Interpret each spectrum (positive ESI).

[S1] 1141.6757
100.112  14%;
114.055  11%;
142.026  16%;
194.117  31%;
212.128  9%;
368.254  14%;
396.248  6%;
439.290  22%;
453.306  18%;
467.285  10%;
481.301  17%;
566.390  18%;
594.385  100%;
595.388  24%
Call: By mass alone: 114.055 C5H8NO2+, 100.112 C6H14N+. No confident formula. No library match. Elutes at 5.6 min.

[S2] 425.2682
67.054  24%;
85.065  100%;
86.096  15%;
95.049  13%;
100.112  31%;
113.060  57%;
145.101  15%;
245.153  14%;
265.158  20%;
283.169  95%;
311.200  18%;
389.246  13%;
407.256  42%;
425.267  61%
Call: By mass alone: 145.101 C11H13+, 113.060 C6H9O2+, 100.112 C6H14N+, 95.049 C6H7O+, 86.096 C5H12N+, 85.065 C5H9O+, 67.054 C5H7+. No confident formula. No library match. Elutes at 4.6 min.

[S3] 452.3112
69.070  2%;
70.065  25% (C4H8N+);
100.112  100% (C6H14N+);
101.115  4%;
184.133  43% (C10H18NO2+);
185.137  2%;
212.128  54% (C11H18NO3+);
213.131  4%;
325.212  3%;
452.311  12% (C24H42N3O5+ (precursor))
Call: C24H42N3O5+; most likely C24H41N3O5 as [M+H]+. No structure assigned. Class: Peptidomimetics. Elutes at 5.0 min.

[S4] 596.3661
58.065  62% (C3H8N+);
86.096  36% (C5H12N+);
100.112  30% (C6H14N+);
114.055  38% (C5H8NO2+);
155.081  23% (C7H11N2O2+);
157.097  42% (C7H13N2O2+);
169.097  30% (C8H13N2O2+);
194.117  100% (C11H16NO2+);
425.238  79% (C20H33N4O6+);
451.253  32%;
465.269  32% (C23H37N4O6+);
552.339  70% (C27H46N5O7+ loss of C2H4O);
578.354  29% (C29H48N5O7+ loss of H2O);
596.365  39% (C29H50N5O8+ (precursor))
Call: [M+H]+ of C29H49N5O8; probably Destruxin F, CCC(C)C1NC(=O)C2CCCN2C(=O)C(CC(C)O)OC(=O)CCNC(=O)C(C)N(C)C(=O)C(C(C)C)N(C)C1=O or a near isomer. Class: Peptidomimetics. Elutes at 4.9 min.

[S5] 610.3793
58.065  38% (C3H8N+);
70.065  26% (C4H8N+);
100.112  61% (C6H14N+);
114.055  71% (C5H8NO2+);
157.097  100% (C7H13N2O2+);
158.101  41%;
183.149  42% (C10H19N2O+);
184.152  30%;
194.117  43% (C11H16NO2+);
243.189  22%;
270.181  29% (C13H24N3O3+);
271.186  36%;
272.187  22% (C15H22N5+);
482.323  35% (C25H44N3O6+)
Call: [M+H]+ of C30H51N5O8; probably Destruxin C, CCC(C)C1NC(=O)C2CCCN2C(=O)C(CC(C)CO)OC(=O)CCNC(=O)C(C)N(C)C(=O)C(C(C)C)N(C)C1=O or a near isomer. Class: Peptidomimetics. Elutes at 5.2 min.

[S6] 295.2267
67.054  40% (C5H7+);
71.086  41% (C5H11+);
81.070  46% (C6H9+);
83.085  25% (C6H11+);
93.070  34% (C7H9+);
95.085  52% (C7H11+);
99.080  40% (C6H11O+);
107.085  32% (C8H11+);
109.101  68% (C8H13+);
121.101  40%;
135.117  32% (C10H15+);
277.216  92% (C18H29O2+ loss of H2O);
278.247  100%;
295.227  62% (C18H31O3+ (precursor))
Call: The ion is C18H31O3+. Elutes at 5.0 min.

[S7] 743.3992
107.049  5% (C7H7O+);
121.065  4% (C8H9O+);
135.080  27% (C9H11O+);
136.075  5% (C8H10NO+);
164.107  100% (C10H14NO+);
165.110  6%;
192.102  99% (C11H14NO2+);
193.105  7%;
220.096  34% (C12H14NO3+);
235.144  7% (C13H19N2O2+);
263.139  6% (C14H19N2O3+);
395.232  16% (C24H31N2O3+);
423.227  22% (C25H31N2O4+);
512.274  9% (C28H38N3O6+)
Call: Tentative composition C42H55N4O8+. Elutes at 5.9 min.

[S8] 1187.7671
100.112  9% (C6H14N+);
114.055  18% (C5H8NO2+);
142.026  9%;
157.097  8% (C7H13N2O2+);
194.117  33% (C11H16NO2+);
212.128  7% (C11H18NO3+);
368.254  10%;
439.291  20%;
453.306  26%;
467.285  12%;
481.301  26%;
566.390  12%;
594.385  100%;
595.388  16%
Call: Tentative composition C60H103N10O14+. Class: Peptidomimetics. Elutes at 5.6 min.

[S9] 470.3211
70.065  48% (C4H8N+);
100.112  46% (C6H14N+);
146.117  37% (C7H16NO2+);
184.133  72% (C10H18NO2+);
185.137  4%;
212.128  100% (C11H18NO3+);
213.131  7%;
297.217  4% (C16H29N2O3+);
325.212  6% (C17H29N2O4+);
452.311  12% (C24H42N3O5+ loss of H2O);
453.314  2%
Call: C24H44N3O6+; most likely C24H43N3O6 as [M+H]+. No structure assigned. Class: Carboxylic acids and derivatives. Elutes at 4.8 min.

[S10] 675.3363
135.080  19% (C9H11O+);
136.075  8% (C8H10NO+);
164.107  100% (C10H14NO+);
165.110  6%;
192.102  84% (C11H14NO2+);
193.105  5%;
220.096  30% (C12H14NO3+);
235.144  5% (C13H19N2O2+);
263.138  4% (C14H19N2O3+);
327.170  18% (C19H23N2O3+);
355.164  33% (C20H23N2O4+);
356.168  4%;
512.275  8% (C28H38N3O6+)
Call: Tentative composition C37H47N4O8+. Elutes at 5.0 min.

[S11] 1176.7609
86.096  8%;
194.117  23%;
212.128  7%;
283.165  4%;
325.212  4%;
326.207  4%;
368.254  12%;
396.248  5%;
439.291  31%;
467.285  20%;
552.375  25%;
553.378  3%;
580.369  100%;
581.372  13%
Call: The ion is C58H102N11O14+. Another ion of the same compound would help confirm this. Much of the strong signal is not assigned to this ion. Elutes at 5.4 min.

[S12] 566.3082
81.070  8% (C6H9+);
86.096  27% (C5H12N+);
95.085  7% (C7H11+);
100.112  6% (C6H14N+);
129.066  9%;
142.026  100% (C2H9NO4P+);
153.054  6% (C8H9O3+);
194.117  41% (C11H16NO2+);
197.128  9%;
210.149  7% (C12H20NO2+);
212.128  7% (C11H18NO3+);
425.276  27%;
453.270  10%;
538.359  28%
Call: C26H49NO10P+; most likely C26H48NO10P as [M+H]+. No structure assigned. Elutes at 5.3 min.

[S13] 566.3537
58.065  22% (C3H8N+);
114.055  23% (C5H8NO2+);
157.097  31% (C7H13N2O2+);
166.122  10% (C10H16NO+);
175.108  12% (C7H15N2O3+);
194.117  100% (C11H16NO2+);
212.128  20% (C11H18NO3+);
271.165  12% (C13H23N2O4+);
354.238  17% (C18H32N3O4+);
425.275  10% (C21H37N4O5+);
439.291  68% (C22H39N4O5+);
467.285  57% (C23H39N4O6+ loss of C5H9NO);
538.359  50% (C27H48N5O6+ loss of CO);
566.354  84% (C28H48N5O7+ (precursor))
Call: [M+H]+ of C28H47N5O7; a weak lead is CCC1OC(=O)CCNC(=O)C(C)N(C)C(=O)C(C(C)C)N(C)C(=O)C(C(C)CC)NC(=O)C2CCCN2C1=O or something close to it. Class: Peptidomimetics. Elutes at 4.9 min.

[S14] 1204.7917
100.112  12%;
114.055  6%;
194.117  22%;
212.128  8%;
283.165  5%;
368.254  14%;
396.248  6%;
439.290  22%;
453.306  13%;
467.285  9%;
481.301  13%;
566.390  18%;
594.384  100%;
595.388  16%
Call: Tentative composition C60H106N11O14+. Another ion of the same compound would help confirm this. Much of the strong signal is not assigned to this ion. Elutes at 5.6 min.

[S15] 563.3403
86.096  8% (C5H12N+);
212.128  7% (C11H18NO3+);
234.110  5% (C11H17NNaO3+);
251.136  11% (C11H20N2NaO3+);
252.120  19% (C11H19NNaO4+);
319.198  5%;
362.204  12% (C17H29N3NaO4+);
365.204  100%;
366.207  8%;
416.288  14% (C22H39N3NaO3+);
460.278  100% (C23H39N3NaO5+);
461.281  12%;
478.288  31% (C23H41N3NaO6+ loss of C4H7NO);
563.340  61% (C27H48N4NaO7+ (precursor))
Call: C27H48N4NaO7+; most likely C27H48N4O7 as [M+Na]+. No structure assigned. Elutes at 4.6 min.

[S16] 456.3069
70.065  54% (C4H8N+);
71.049  4% (C4H7O+);
86.096  15% (C5H12N+);
95.085  4%;
100.112  8% (C6H14N+);
132.102  26% (C6H14NO2+);
146.117  4% (C7H16NO2+);
184.133  75% (C10H18NO2+);
185.136  6%;
191.068  4%;
212.128  100% (C11H18NO3+);
213.131  9%;
297.216  5% (C16H29N2O3+);
325.212  6% (C17H29N2O4+)
Call: C23H42N3O6+; most likely C23H41N3O6 as [M+H]+. No structure assigned. Elutes at 4.7 min.

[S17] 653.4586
58.065  15% (C3H8N+);
100.112  18% (C6H14N+);
114.055  43% (C5H8NO2+);
157.097  29% (C7H13N2O2+);
175.108  12% (C7H15N2O3+);
194.117  77% (C11H16NO2+);
213.160  14% (C11H21N2O2+);
271.165  11% (C13H23N2O4+);
340.223  12% (C17H30N3O4+);
368.254  13% (C19H34N3O4+);
453.306  78% (C23H41N4O5+);
481.301  73% (C24H41N4O6+);
608.401  100% (C31H54N5O7+ loss of C2H7N);
609.402  11%
Call: Tentative composition C33H61N6O7+. Elutes at 5.7 min.

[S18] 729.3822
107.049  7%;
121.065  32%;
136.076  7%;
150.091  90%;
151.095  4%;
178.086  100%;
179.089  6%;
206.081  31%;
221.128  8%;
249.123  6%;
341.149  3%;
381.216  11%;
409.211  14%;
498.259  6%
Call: By mass alone: 150.091 C9H12NO+, 136.076 C8H10NO+, 121.065 C8H9O+, 107.049 C7H7O+. No confident formula. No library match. Elutes at 5.4 min.

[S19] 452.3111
70.065  23% (C4H8N+);
100.112  100% (C6H14N+);
101.115  4%;
184.133  40% (C10H18NO2+);
185.136  2%;
212.128  53% (C11H18NO3+);
213.131  4%;
297.217  2%;
325.211  3%;
452.311  13% (C24H42N3O5+ (precursor))
Call: C24H42N3O5+; most likely C24H41N3O5 as [M+H]+. No structure assigned. Class: Peptidomimetics. Elutes at 4.9 min.

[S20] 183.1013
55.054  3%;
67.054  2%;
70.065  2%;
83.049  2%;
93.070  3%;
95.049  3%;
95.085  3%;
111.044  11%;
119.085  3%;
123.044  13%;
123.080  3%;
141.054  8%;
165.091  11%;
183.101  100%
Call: Mass differences fit H2O to 165.091, C3H6 to 141.054, C2H4O2 to 123.080, CH2O2 + H2O to 119.085. By mass alone: 141.054 C7H9O3+, 123.080 C8H11O+, 123.044 C7H7O2+, 119.085 C9H11+, 111.044 C6H7O2+, 95.085 C7H11+, 95.049 C6H7O+, 93.070 C7H9+, 83.049 C5H7O+, 67.054 C5H7+, 55.054 C4H7+. No confident formula. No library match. Elutes at 4.8 min.

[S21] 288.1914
58.065  4% (C3H8N+);
69.070  2%;
86.060  6% (C4H8NO+);
100.112  100% (C6H14N+);
101.115  3%;
113.060  5% (C6H9O2+);
114.055  15% (C5H8NO2+);
161.092  12% (C6H13N2O3+);
251.164  2%;
288.191  5% (C13H26N3O4+ (precursor))
Call: C13H26N3O4+; most likely C13H25N3O4 as [M+H]+. No structure assigned. Class: Carboxylic acids and derivatives. Elutes at 4.6 min.

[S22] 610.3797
58.065  89% (C3H8N+);
86.096  46% (C5H12N+);
114.055  96% (C5H8NO2+);
157.097  100% (C7H13N2O2+);
175.108  58% (C7H15N2O3+);
194.117  100% (C11H16NO2+);
271.165  51% (C13H23N2O4+);
384.211  29% (C18H30N3O6+);
451.291  39% (C23H39N4O5+);
469.301  32% (C23H41N4O6+);
479.286  56% (C24H39N4O6+);
497.296  44% (C24H41N4O7+);
592.369  65% (C30H50N5O7+ loss of H2O);
610.379  77% (C30H52N5O8+ (precursor))
Call: [M+H]+ of C30H51N5O8; a weak lead is Hydroxydestruxin B, CCC(C)C1NC(=O)C2CCCN2C(=O)C(CC(C)(C)O)OC(=O)CCNC(=O)C(C)N(C)C(=O)C(C(C)C)N(C)C1=O or something close to it. Class: Peptidomimetics. Elutes at 5.0 min.

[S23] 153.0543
79.054  79% (C6H7+ loss of C2H2O3);
93.070  19%;
97.065  23% (C6H9O+ loss of C2O2);
107.049  93% (C7H7O+ loss of CH2O2);
107.085  35%;
110.060  100%;
111.044  29% (C6H7O2+ loss of C2H2O);
111.080  26%;
121.028  62% (C7H5O2+ loss of CH4O);
125.060  24% (C7H9O2+ loss of CO);
125.096  17%;
135.044  39% (C8H7O2+ loss of H2O);
135.080  25%;
153.055  44% (C8H9O3+ (precursor))
Call: C8H9O3+; most likely C8H8O3 as [M+H]+. No structure assigned. Elutes at 5.7 min.
Structure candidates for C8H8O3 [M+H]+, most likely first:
6,8a-dihydro-4aH-pyrano[3,2-b]pyran-2-one, O=C1C=CC2OCC=CC2O1, p=6%
CC1OC1C=C1C=CC(=O)O1 (in silico), p=6%
5-[(E)-4-hydroxybut-2-enylidene]furan-2-one, O=C1C=CC(=CC=CCO)O1, p=3%
other, p=85%

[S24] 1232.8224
100.112  4% (C6H14N+);
114.055  17% (C5H8NO2+);
157.097  9% (C7H13N2O2+);
175.107  5% (C7H15N2O3+);
194.117  27% (C11H16NO2+);
213.159  6% (C11H21N2O2+);
271.165  5% (C13H23N2O4+);
340.222  5% (C17H30N3O4+);
368.254  6% (C19H34N3O4+);
453.306  43%;
481.301  42%;
482.304  4%;
608.400  100%;
609.402  11%
Call: The ion is C62H110N11O14+. Another ion of the same compound would help confirm this. Elutes at 5.7 min.

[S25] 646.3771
100.112  1% (C6H14N+);
134.096  3% (C9H12N+);
162.091  3% (C10H12NO+);
190.086  1% (C11H12NO2+);
197.090  1% (C7H14N2NaO3+);
324.189  2% (C14H27N3NaO4+);
325.154  1% (C19H21N2O3+);
462.305  1%;
560.305  2% (C26H43N5NaO7+ loss of C5H10O);
576.372  12% (C28H51N5NaO6+ loss of C3H2O2);
577.374  2%;
618.382  2% (C30H53N5NaO7+ loss of CO);
628.367  1% (C31H51N5NaO7+ loss of H2O);
646.377  100% (C31H53N5NaO8+ (precursor))
Call: Tentative composition C31H53N5NaO8+. Class: Peptidomimetics. Elutes at 5.1 min.
Structure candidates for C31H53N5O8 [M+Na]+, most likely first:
CCC(C)C1NC(=O)C2CCCN2C(=O)C(CC(C)(C)O)OC(=O)CCNC(=O)C(C)N(C)C(=O)C(C(C)CC)N(C)C1=O, p=15%
CCC(C)C1N=C(O)C2CCCN2C(=O)C(C(O)C(C)C)OC(=O)CCN=C(O)C(C)N(C)C(=O)C(C(C)CC)N(C)C1=O (in silico), p=3%
other, p=82%

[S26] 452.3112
69.070  2%;
70.065  22% (C4H8N+);
100.112  100% (C6H14N+);
101.115  3%;
184.133  40% (C10H18NO2+);
185.137  2%;
212.128  53% (C11H18NO3+);
213.131  4%;
297.217  2%;
325.212  4%;
452.311  14% (C24H42N3O5+ (precursor))
Call: C24H42N3O5+; most likely C24H41N3O5 as [M+H]+. No structure assigned. Class: Peptidomimetics. Elutes at 4.7 min.

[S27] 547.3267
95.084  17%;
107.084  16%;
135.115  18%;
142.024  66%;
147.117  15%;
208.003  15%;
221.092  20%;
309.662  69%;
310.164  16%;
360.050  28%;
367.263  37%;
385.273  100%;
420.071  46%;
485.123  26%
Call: The ion is C31H47O8+. A better scan would help confirm this. Much of the strong signal is not assigned to this ion. Elutes at 5.1 min.

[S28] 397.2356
69.070  23% (C5H9+);
81.070  43% (C6H9+);
95.085  36% (C7H11+);
107.085  24% (C8H11+);
109.101  28% (C8H13+);
119.085  23% (C9H11+);
121.101  24%;
133.101  23% (C10H13+);
147.117  24% (C11H15+);
159.117  33% (C12H15+);
161.132  23% (C12H17+);
351.231  62% (C24H31O2+ loss of CH2O2);
379.225  33% (C25H31O3+ loss of H2O);
397.236  100% (C25H33O4+ (precursor))
Call: Tentative composition C25H33O4+. Elutes at 5.3 min.

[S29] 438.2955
70.065  38% (C4H8N+);
86.096  100% (C5H12N+);
87.100  3%;
100.112  70% (C6H14N+);
101.115  2%;
184.133  70% (C10H18NO2+);
185.136  4%;
212.128  97% (C11H18NO3+);
213.131  5%;
297.217  4% (C16H29N2O3+);
311.197  3%;
325.212  5% (C17H29N2O4+);
438.296  27% (C23H40N3O5+ (precursor))
Call: C23H40N3O5+; most likely C23H39N3O5 as [M+H]+. No structure assigned. Class: Peptidomimetics. Elutes at 4.7 min.

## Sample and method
Organism or sample type: Alternaria
Acquired on: Q Exactive
Study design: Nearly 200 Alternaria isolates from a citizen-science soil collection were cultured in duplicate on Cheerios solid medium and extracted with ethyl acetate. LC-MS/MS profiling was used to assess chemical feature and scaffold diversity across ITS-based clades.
Material: fungal culture extract
Method: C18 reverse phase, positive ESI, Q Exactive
Extract: ethyl acetate
Time: 3 weeks
Data set: Chemical and Genetic Fungal Diversity
Tags: LCMS, ALTERNARIA
